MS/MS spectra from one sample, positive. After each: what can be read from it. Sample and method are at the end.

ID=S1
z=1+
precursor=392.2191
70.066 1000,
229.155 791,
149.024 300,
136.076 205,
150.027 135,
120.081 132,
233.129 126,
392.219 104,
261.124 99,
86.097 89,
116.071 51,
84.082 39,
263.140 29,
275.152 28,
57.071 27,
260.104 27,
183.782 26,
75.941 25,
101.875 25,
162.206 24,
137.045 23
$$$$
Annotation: Tentatively Tyr-Pro-Ile, CCC(C)C(NC(=O)C1CCCN1C(=O)C(N)Cc1ccc(O)cc1)C(=O)O or a related isomer (C20H29N3O5, [M+H]+). Confidence 0.52. tR 6.8 min.
Chance of each structure for C20H29N3O5 [M+H]+: Tyr-Pro-Ile, CCC(C)C(NC(=O)C1CCCN1C(=O)C(N)Cc1ccc(O)cc1)C(=O)O 18%; Tyr-Pro-Leu, CC(C)CC(NC(=O)C1CCCN1C(=O)C(N)Cc1ccc(O)cc1)C(=O)O 18%; none of these 64%
Assigned peaks: 392.219 C20H30N3O5+ precursor; 261.124 C14H17N2O3+ loss of C6H13NO2; 233.129 C13H17N2O2+ loss of C7H13NO3; 229.155 C11H21N2O3+ loss of C9H9NO2; 149.024 C8H5O3+; 136.076 C8H10NO+; 120.081 C8H10N+; 116.071 C5H10NO2+; 86.097 C5H12N+; 70.066 C4H8N+

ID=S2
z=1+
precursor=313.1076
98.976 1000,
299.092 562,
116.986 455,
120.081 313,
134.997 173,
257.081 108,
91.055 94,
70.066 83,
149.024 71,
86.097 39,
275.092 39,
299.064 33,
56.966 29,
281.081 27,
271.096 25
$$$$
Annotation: Low-mass fragments fit 120.081 C8H10N+, 91.055 C7H7+. Often a marker: 120.081 (phenylalanine immonium); isomers are possible. No confident formula. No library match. tR 6.9 min.

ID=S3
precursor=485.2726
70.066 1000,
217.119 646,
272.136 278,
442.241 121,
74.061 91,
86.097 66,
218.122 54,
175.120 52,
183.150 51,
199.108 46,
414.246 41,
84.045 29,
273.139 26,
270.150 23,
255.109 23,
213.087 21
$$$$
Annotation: Best ion formula, uncertain: C21H37N6O7+. The call may need more than this one scan. Confidence 0.65. tR 6.7 min.
Assigned peaks: 272.136 C10H18N5O4+; 217.119 C9H17N2O4+; 199.108 C9H15N2O3+; 183.150 C10H19N2O+; 175.120 C6H15N4O2+; 86.097 C5H12N+; 74.061 C3H8NO+; 70.066 C4H8N+

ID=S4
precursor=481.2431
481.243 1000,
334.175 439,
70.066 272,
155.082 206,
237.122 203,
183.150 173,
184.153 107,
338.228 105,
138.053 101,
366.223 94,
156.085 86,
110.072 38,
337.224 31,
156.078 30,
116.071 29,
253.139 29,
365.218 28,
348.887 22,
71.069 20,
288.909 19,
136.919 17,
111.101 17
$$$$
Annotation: Ion C24H34N4NaO5+, likely [M+Na]+ of C24H34N4O5; structure open. Class: Polypeptides. A better scan would help confirm this. Confidence 0.89. tR 6.8 min.
Chance of each structure for C24H34N4O5 [M+Na]+: CC(C)C(N)C(=O)N1CCCC1C(=O)N1CCCC1C(=O)NC(Cc1ccccc1)C(=O)O (in silico) 18%; none of these 82%
Assigned peaks: 481.243 C24H34N4NaO5+ precursor; 365.218 C16H30N4NaO4+ loss of C8H4O; 337.224 C17H29N4O3+ loss of C7H5NaO2; 334.175 C15H25N3NaO4+ loss of C9H9NO; 237.122 C10H18N2NaO3+; 183.150 C10H19N2O+; 156.078 C6H10N3O2+; 155.082 C7H11N2O2+; 138.053 C5H9NNaO2+; 116.071 C5H10NO2+; 110.072 C5H8N3+; 70.066 C4H8N+

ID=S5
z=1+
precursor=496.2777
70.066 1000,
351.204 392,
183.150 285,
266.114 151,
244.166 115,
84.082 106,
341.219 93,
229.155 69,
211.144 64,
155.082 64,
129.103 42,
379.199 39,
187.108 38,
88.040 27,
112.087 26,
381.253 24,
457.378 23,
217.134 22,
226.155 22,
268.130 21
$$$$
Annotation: Ion C23H38N5O7+, likely [M+H]+ of C23H37N5O7; structure open. Class: Polypeptides. Confidence 0.89. tR 6.8 min.
Chance of each structure for C23H37N5O7 [M+H]+: CCC(C)C(NC(=O)C1CCCN1C(=O)CNC(=O)C1CCC(=O)N1)C(=O)NC(C(=O)O)C(C)C (in silico) 8%; CC(C)CC(NC(=O)C1CCCN1C(=O)CNC(=O)C1CCC(=O)N1)C(=O)NC(C(=O)O)C(C)C (in silico) 6%; none of these 86%
Assigned peaks: 351.204 C17H27N4O4+ loss of C6H11NO3; 341.219 C16H29N4O4+ loss of C7H9NO3; 266.114 C12H16N3O4+; 244.166 C11H22N3O3+; 229.155 C11H21N2O3+; 211.144 C11H19N2O2+; 183.150 C10H19N2O+; 155.082 C7H11N2O2+; 129.103 C6H13N2O+; 84.082 C5H10N+; 70.066 C4H8N+

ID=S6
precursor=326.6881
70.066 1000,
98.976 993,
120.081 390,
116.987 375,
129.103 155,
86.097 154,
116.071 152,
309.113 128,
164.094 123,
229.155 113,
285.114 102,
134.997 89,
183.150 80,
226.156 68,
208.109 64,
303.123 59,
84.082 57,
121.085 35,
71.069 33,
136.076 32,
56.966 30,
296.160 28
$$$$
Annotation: Low-mass fragments fit 120.081 C8H10N+, 116.071 C5H10NO2+, 86.097 C5H12N+, 84.082 C5H10N+. Often a marker: 120.081 (phenylalanine immonium), 86.097 (leucine or isoleucine immonium); isomers are possible. No confident formula. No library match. tR 6.8 min.

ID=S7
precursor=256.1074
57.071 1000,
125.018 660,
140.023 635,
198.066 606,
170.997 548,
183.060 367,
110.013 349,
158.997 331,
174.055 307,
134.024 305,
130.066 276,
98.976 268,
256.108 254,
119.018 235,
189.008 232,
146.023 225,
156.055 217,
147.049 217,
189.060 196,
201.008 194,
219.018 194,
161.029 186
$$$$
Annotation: Low-mass fragments fit 130.066 C9H8N+. Often a marker: 130.066 (indole methylene); isomers are possible. No confident formula. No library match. tR 6.4 min.

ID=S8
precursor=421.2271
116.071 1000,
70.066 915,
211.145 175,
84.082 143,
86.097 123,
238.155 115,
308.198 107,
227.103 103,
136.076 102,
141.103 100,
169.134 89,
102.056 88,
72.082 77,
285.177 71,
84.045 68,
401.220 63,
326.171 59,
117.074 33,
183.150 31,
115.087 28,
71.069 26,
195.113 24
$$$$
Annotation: Low-mass fragments fit 169.134 C9H17N2O+, 141.103 C7H13N2O+, 136.076 C8H10NO+, 116.071 C5H10NO2+, 102.056 C4H8NO2+, 86.097 C5H12N+, 84.082 C5H10N+, 84.045 C4H6NO+, 72.082 C4H10N+. No confident formula. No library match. tR 6.9 min.

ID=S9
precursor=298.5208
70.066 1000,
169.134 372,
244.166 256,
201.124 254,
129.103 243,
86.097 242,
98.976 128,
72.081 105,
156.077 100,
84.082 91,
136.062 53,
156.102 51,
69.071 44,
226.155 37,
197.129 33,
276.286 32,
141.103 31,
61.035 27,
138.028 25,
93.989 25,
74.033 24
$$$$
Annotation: Low-mass fragments fit 86.097 C5H12N+, 84.082 C5H10N+, 72.081 C4H10N+. Often a marker: 86.097 (leucine or isoleucine immonium); isomers are possible. No confident formula. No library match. tR 6.5 min.

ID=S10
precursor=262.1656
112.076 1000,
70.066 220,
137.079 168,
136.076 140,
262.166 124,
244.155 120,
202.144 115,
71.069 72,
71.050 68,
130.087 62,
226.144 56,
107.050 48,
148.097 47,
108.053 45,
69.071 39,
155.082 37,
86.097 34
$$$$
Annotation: Ion C12H24NO5+, likely [M+H]+ of C12H23NO5; structure open. Confidence 0.87. tR 7.1 min.
Assigned peaks: 262.166 C12H24NO5+ precursor; 244.155 C12H22NO4+ loss of H2O; 226.144 C12H20NO3+ loss of 2 H2O; 202.144 C10H20NO3+ loss of C2H4O2; 148.097 C6H14NO3+ loss of C6H10O2; 136.076 C8H10NO+ loss of C4H14O4; 130.087 C6H12NO2+ loss of C6H12O3; 112.076 C6H10NO+ loss of C6H14O4; 107.050 C7H7O+ loss of C5H17NO4; 71.050 C4H7O+ loss of C8H17NO4; 70.066 C4H8N+ loss of C8H16O5

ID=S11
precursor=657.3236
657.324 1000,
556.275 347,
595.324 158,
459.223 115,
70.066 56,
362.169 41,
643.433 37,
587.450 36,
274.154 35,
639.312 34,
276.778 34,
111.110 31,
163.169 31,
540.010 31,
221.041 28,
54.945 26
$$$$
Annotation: Ion C30H46N6NaO9+, likely [M+Na]+ of C30H46N6O9; structure open. Confidence 0.86. tR 6.6 min.
Assigned peaks: 657.324 C30H46N6NaO9+ precursor; 639.312 C30H44N6NaO8+ loss of H2O; 595.324 C29H44N6NaO6+ loss of CH2O3; 556.275 C26H39N5NaO7+ loss of C4H7NO2; 459.223 C21H32N4NaO6+ loss of C9H14N2O3; 274.154 C13H21N3NaO2+; 221.041 C6H9N2O7+; 70.066 C4H8N+

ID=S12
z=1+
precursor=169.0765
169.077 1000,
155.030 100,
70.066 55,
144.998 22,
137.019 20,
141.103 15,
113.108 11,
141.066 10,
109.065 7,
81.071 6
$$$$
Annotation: No confident formula. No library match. tR 6.7 min.

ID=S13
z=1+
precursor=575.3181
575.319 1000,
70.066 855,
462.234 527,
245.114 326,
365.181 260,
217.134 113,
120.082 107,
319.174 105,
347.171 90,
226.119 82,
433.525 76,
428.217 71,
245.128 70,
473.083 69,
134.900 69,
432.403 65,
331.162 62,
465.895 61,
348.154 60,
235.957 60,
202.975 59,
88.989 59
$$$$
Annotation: Ion C26H44N6NaO7+, likely [M+Na]+ of C26H44N6O7; structure open. Another ion of the same compound would help confirm this. Confidence 0.81. tR 6.9 min.
Assigned peaks: 575.319 C26H44N6NaO7+ precursor; 462.234 C20H33N5NaO6+ loss of C6H11NO; 428.217 C21H31N3NaO5+ loss of C5H13N3O2; 365.181 C15H26N4NaO5+; 347.171 C15H24N4NaO4+; 331.162 C13H23N4O6+; 226.119 C10H16N3O3+; 217.134 C13H17N2O+; 120.082 C8H10N+; 70.066 C4H8N+

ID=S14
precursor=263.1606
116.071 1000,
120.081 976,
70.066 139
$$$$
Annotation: Best ion formula, uncertain: C11H23N2O5+. The call may need more than this one scan. Confidence 0.54. tR 6.5 min.
Assigned peaks: 120.081 C8H10N+ loss of C3H13NO5; 116.071 C5H10NO2+ loss of C6H13NO3; 70.066 C4H8N+ loss of C7H15NO5

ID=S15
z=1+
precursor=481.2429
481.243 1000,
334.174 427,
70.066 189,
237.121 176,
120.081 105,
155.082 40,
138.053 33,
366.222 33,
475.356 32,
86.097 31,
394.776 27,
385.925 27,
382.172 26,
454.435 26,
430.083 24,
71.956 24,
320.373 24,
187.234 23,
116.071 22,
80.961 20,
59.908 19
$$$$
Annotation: Ion C24H34N4NaO5+, likely [M+Na]+ of C24H34N4O5; structure open. A better scan would help confirm this. Confidence 0.91. tR 6.5 min.
Chance of each structure for C24H34N4O5 [M+Na]+: CC(C)C(N)C(=O)N1CCCC1C(=O)N1CCCC1C(=O)NC(Cc1ccccc1)C(=O)O (in silico) 20%; none of these 80%
Assigned peaks: 481.243 C24H34N4NaO5+ precursor; 334.174 C15H25N3NaO4+ loss of C9H9NO; 237.121 C10H18N2NaO3+; 155.082 C7H11N2O2+; 138.053 C5H9NNaO2+; 120.081 C8H10N+; 116.071 C5H10NO2+; 86.097 C5H12N+; 70.066 C4H8N+

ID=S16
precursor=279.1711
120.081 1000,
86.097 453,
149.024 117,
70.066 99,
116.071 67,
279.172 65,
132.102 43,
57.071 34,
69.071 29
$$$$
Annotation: Tentatively H-Leu-Phe-OH, CC(C)CC(N)C(=O)NC(Cc1ccccc1)C(=O)O or a related isomer (C15H22N2O3, [M+H]+). Class: Carboxylic acids and derivatives. Confidence 0.68. tR 6.5 min.
Chance of each structure for C15H22N2O3 [M+H]+: H-Leu-Phe-OH, CC(C)CC(N)C(=O)NC(Cc1ccccc1)C(=O)O 15%; Phenylalanylisoleucine, CCC(C)C(NC(=O)C(N)Cc1ccccc1)C(=O)O 11%; H-Ile-Phe, CCC(C)C(N)C(=O)NC(Cc1ccccc1)C(=O)O 8%; H-Phe-Leu-OH, CC(C)CC(NC(=O)C(N)Cc1ccccc1)C(=O)O 3%; none of these 63%
Assigned peaks: 279.172 C15H23N2O3+ precursor; 149.024 C8H5O3+ loss of C7H18N2; 132.102 C6H14NO2+ loss of C9H9NO; 120.081 C8H10N+ loss of C7H13NO3; 116.071 C5H10NO2+ loss of C10H13NO; 86.097 C5H12N+ loss of C10H11NO3; 70.066 C4H8N+

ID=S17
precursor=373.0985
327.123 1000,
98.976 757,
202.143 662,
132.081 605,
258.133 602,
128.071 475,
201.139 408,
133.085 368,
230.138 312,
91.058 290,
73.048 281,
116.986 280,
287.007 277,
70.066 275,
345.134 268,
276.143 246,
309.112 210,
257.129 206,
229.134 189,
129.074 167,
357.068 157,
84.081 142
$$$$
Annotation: Low-mass fragments fit 132.081 C9H10N+, 128.071 C6H10NO2+, 84.081 C5H10N+. No confident formula. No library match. tR 6.8 min.

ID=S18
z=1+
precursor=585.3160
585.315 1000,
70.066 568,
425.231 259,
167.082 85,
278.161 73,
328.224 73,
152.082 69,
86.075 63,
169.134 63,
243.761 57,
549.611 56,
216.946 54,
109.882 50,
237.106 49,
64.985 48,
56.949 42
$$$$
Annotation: Low-mass fragments fit 169.134 C9H17N2O+, 167.082 C8H11N2O2+, 152.082 C7H10N3O+. No confident formula. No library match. tR 6.8 min.

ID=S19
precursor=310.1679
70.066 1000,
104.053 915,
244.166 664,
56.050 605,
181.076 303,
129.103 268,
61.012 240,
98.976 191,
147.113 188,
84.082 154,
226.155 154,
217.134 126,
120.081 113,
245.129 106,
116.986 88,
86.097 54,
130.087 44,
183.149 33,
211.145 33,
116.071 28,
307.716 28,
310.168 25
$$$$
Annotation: Low-mass fragments fit 129.103 C6H13N2O+, 120.081 C8H10N+, 86.097 C5H12N+, 84.082 C5H10N+. Often a marker: 84.082 (lysine or pipecolate immonium); isomers are possible. No confident formula. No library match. tR 7.0 min.

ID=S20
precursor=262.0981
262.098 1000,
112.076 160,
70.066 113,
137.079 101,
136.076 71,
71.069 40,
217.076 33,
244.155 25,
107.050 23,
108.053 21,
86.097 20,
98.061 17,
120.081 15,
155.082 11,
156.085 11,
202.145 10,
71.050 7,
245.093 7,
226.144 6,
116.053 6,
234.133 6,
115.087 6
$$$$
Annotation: Losses from the precursor: CH3NO to 217.076. Low-mass fragments fit 155.082 C7H11N2O2+, 136.076 C8H10NO+, 120.081 C8H10N+, 107.050 C7H7O+, 98.061 C5H8NO+. Often a marker: 136.076 (tyrosine immonium); isomers are possible. No confident formula. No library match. tR 6.7 min.

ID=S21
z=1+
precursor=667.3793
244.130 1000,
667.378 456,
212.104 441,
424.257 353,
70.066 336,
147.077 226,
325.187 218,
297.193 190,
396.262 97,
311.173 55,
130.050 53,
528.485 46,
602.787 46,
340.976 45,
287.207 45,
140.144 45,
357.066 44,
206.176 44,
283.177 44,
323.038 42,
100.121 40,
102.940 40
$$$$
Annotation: Low-mass fragments fit 147.077 C5H11N2O3+, 130.050 C5H8NO3+, 70.066 C4H8N+. Often a marker: 70.066 (proline immonium); isomers are possible. No confident formula. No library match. tR 6.4 min.

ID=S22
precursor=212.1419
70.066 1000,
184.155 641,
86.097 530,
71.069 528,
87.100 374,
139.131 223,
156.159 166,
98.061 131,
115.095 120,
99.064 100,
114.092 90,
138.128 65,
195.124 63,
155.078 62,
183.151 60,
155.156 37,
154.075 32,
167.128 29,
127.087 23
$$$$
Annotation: Low-mass fragments fit 138.128 C9H16N+, 114.092 C6H12NO+, 98.061 C5H8NO+, 86.097 C5H12N+. Often a marker: 86.097 (leucine or isoleucine immonium); isomers are possible. No confident formula. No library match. tR 6.7 min.

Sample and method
Species: Bacillus amyloliquefaciens
Instrument: Q Exactive
Preparation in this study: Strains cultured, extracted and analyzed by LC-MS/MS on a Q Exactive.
Strain: GZYCT-4
Study: Tiny Earth JGI strains Batch 1
